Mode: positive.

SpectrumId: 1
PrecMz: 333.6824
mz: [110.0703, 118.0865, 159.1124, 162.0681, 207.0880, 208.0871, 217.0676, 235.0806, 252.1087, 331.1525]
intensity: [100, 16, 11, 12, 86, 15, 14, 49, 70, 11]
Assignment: Low-mass fragments fit 118.0865 C5H12NO2+. Formula: undetermined. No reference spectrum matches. RT = 163 s

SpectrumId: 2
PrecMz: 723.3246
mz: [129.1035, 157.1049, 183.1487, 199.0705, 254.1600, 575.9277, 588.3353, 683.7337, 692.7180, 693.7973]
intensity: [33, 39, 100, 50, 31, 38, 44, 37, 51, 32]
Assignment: Formula: undetermined. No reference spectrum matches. RT = 199 s

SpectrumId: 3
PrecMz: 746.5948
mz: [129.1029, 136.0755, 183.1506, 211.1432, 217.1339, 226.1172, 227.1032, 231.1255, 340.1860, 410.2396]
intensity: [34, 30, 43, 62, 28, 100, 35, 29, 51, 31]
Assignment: Low-mass fragments fit 129.1029 C6H13N2O+. Formula: undetermined. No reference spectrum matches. RT = 294 s

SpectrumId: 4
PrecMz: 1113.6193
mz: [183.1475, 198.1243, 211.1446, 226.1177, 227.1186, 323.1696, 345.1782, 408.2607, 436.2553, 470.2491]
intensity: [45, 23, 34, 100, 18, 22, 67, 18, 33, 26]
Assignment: Formula: undetermined. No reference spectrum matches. RT = 297 s

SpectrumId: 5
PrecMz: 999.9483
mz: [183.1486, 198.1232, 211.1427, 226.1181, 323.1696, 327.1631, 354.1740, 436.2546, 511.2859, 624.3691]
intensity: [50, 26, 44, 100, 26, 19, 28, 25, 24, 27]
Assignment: Formula: undetermined. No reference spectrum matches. RT = 303 s

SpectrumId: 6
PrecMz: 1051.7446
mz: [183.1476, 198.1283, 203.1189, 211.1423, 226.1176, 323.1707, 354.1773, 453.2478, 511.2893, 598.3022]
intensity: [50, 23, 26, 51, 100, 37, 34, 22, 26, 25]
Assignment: Formula: undetermined. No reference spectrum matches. RT = 308 s

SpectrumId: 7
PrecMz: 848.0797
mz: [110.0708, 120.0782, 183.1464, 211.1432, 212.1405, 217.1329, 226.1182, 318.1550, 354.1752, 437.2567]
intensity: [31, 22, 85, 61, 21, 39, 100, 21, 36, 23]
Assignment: Low-mass fragments fit 110.0708 C5H8N3+. Possible markers: 110.0708 (histidine immonium). Formula: undetermined. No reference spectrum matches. RT = 309 s

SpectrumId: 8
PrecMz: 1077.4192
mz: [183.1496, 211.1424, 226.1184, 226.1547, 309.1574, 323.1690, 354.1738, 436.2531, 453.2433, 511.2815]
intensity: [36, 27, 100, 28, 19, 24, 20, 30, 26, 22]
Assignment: Formula: undetermined. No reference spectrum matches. RT = 310 s

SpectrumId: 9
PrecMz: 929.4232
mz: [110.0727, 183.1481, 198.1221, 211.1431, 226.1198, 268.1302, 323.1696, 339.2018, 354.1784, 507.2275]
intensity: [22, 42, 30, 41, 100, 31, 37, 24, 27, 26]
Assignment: Formula: undetermined. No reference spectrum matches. RT = 312 s

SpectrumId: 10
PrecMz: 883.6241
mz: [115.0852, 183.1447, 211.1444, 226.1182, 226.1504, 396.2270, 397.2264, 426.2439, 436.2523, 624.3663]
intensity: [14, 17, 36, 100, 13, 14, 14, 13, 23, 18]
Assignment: Formula: undetermined. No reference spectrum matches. RT = 322 s

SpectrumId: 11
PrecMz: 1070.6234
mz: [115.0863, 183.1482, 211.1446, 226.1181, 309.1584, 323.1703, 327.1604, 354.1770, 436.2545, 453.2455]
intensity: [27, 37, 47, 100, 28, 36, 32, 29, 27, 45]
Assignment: Low-mass fragments fit 115.0863 C5H11N2O+. Formula: undetermined. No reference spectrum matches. RT = 328 s

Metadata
Sample origin: Homo sapiens
Acquired on: maXis
Extract: methanol-water (4:1)
Clinical group: healthy
Method: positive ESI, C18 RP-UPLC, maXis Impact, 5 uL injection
Material: breast milk
